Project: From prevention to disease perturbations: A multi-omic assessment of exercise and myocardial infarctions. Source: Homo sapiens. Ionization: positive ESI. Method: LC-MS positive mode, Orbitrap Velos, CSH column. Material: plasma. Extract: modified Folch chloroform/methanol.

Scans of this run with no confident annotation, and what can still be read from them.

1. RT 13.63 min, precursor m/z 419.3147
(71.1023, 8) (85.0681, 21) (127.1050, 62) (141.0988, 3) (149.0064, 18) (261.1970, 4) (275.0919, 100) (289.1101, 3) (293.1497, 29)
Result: Ion formula probably C26H43O4+. This scan alone may not settle the call. Much of the strong signal is not assigned to this ion.

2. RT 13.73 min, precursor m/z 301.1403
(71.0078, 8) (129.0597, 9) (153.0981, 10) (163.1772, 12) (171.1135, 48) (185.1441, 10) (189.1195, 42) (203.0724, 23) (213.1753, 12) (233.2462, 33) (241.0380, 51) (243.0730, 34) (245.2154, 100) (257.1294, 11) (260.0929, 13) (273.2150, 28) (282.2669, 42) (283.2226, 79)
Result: Ion formula probably C16H22NaO4+.

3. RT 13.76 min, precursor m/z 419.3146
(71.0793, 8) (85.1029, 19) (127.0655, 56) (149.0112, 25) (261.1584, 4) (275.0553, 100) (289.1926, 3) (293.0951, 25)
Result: The ion is C26H43O4+. This scan alone may not settle the call. Much of the strong signal is not assigned to this ion.

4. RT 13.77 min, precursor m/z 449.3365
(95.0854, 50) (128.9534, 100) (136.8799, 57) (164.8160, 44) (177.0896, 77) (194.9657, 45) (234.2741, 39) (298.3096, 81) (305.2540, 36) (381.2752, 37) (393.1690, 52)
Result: Ion formula probably C26H45N2O4+.

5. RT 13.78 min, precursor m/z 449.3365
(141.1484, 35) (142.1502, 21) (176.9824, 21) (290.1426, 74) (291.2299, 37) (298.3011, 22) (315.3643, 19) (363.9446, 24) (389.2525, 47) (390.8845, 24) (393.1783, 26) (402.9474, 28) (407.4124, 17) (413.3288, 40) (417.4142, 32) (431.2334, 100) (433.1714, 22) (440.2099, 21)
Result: Ion formula probably C26H45N2O4+. This scan alone may not settle the call. Much of the strong signal is not assigned to this ion.

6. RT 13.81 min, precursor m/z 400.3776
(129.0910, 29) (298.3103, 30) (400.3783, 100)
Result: Ion formula probably C24H50NO3+. (p = 0.74).
Peak assignments: 400.3783 C24H50NO3+ (precursor); 298.3103 C19H40NO+; 129.0910 C7H13O2+

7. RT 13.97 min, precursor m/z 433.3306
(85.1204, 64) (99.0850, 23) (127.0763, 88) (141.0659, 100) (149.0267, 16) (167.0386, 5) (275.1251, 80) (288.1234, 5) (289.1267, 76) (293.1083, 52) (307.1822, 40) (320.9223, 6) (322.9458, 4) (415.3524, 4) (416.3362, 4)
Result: Ion formula probably C27H45O4+. This scan alone may not settle the call. Much of the strong signal is not assigned to this ion.

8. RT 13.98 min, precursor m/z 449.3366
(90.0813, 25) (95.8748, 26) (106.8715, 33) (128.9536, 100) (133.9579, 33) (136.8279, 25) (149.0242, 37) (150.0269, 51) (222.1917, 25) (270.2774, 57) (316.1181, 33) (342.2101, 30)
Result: Ion formula probably C26H45N2O4+. This scan alone may not settle the call.

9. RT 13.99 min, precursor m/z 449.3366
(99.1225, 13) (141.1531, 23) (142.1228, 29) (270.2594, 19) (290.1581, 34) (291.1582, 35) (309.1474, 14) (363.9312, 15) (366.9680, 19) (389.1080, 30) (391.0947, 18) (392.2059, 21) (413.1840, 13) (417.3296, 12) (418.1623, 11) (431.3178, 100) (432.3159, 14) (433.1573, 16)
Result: Ion formula probably C26H45N2O4+. Much of the strong signal is not assigned to this ion.

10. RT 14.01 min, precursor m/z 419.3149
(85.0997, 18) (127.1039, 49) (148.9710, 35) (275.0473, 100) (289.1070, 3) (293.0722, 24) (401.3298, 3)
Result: The ion is C26H43O4+. This scan alone may not settle the call. Much of the strong signal is not assigned to this ion.

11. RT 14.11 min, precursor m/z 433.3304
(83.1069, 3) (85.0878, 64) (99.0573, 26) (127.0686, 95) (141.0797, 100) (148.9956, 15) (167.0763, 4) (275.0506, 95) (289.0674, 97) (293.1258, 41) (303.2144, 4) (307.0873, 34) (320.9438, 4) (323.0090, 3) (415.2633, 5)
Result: Ion formula probably C27H45O4+. This scan alone may not settle the call. Much of the strong signal is not assigned to this ion.

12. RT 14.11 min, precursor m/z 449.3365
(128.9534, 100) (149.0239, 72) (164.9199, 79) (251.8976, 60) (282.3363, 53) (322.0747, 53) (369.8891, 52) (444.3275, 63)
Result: Ion formula probably C26H45N2O4+. This scan alone may not settle the call.

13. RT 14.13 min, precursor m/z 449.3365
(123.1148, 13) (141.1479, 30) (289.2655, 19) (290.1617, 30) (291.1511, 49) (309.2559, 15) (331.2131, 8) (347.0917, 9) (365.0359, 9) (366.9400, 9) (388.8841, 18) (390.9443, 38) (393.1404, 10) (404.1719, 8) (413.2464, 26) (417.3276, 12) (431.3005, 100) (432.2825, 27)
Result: Ion formula probably C26H45N2O4+. This scan alone may not settle the call.

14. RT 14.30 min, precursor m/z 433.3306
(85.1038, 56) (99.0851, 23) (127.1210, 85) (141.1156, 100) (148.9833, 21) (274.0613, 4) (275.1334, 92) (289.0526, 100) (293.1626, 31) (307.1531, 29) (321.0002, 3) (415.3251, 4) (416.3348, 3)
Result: Ion formula probably C27H45O4+. This scan alone may not settle the call. Much of the strong signal is not assigned to this ion.

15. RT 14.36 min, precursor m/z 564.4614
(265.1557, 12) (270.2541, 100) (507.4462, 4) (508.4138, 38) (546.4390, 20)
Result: Formula candidates: C34H62NO5+, score 0.60.

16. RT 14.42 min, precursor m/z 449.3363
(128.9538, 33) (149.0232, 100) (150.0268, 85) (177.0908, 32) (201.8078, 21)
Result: Ion formula probably C26H45N2O4+. This scan alone may not settle the call.

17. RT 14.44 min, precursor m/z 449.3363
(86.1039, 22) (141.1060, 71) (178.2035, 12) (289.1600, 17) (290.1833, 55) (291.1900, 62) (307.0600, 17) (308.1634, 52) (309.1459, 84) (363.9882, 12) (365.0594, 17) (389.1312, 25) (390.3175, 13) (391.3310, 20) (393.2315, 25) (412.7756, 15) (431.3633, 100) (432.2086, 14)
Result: Ion formula probably C26H45N2O4+. This scan alone may not settle the call. Much of the strong signal is not assigned to this ion.

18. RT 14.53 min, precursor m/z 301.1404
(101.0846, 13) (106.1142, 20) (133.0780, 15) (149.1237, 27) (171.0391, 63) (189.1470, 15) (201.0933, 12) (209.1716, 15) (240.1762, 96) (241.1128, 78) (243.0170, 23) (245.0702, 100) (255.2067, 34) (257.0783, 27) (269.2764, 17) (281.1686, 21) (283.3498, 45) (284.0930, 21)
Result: Ion formula probably C16H22NaO4+. This scan alone may not settle the call.

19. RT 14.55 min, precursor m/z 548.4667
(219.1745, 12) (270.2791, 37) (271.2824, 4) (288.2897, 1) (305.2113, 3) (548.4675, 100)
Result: Formula candidates: C34H62NO4+, score 0.84. Under C34H62NO4+: fragments: 305.2113 C19H29O3+, 270.2791 C17H36NO+, 219.1745 C15H23O+.

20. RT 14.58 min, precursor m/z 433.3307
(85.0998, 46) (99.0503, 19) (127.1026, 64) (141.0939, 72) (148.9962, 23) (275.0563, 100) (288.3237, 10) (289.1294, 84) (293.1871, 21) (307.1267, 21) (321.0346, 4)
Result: Ion formula probably C27H45O4+. This scan alone may not settle the call. Much of the strong signal is not assigned to this ion.

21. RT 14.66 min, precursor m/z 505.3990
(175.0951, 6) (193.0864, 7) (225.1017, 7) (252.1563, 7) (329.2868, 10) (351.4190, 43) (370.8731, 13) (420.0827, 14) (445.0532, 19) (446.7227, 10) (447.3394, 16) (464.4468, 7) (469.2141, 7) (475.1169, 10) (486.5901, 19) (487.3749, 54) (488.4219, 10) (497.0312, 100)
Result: Ion formula probably C30H53N2O4+. This scan alone may not settle the call. Much of the strong signal is not assigned to this ion.

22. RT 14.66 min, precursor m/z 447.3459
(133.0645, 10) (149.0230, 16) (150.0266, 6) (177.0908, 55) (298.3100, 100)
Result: Ion formula probably C28H47O4+. This scan alone may not settle the call.

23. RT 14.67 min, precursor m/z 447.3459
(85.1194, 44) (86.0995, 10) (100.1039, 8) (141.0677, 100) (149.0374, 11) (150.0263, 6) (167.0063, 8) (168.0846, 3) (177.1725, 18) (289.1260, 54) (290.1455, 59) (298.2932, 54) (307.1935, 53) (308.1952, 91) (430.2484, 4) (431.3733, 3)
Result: Ion formula probably C28H47O4+. Much of the strong signal is not assigned to this ion.

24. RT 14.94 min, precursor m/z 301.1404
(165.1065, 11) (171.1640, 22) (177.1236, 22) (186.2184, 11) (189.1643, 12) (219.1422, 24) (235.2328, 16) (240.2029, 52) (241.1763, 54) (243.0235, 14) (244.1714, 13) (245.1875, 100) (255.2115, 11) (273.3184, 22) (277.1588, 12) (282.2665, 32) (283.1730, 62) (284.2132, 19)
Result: Ion formula probably C16H22NaO4+.

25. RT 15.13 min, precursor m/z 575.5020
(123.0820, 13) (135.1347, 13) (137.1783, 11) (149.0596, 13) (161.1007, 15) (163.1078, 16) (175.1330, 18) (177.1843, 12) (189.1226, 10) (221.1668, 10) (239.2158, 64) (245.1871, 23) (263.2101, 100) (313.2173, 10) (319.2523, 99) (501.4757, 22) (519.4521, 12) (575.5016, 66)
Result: Ion formula probably C37H67O4+. This scan alone may not settle the call. Much of the strong signal is not assigned to this ion.
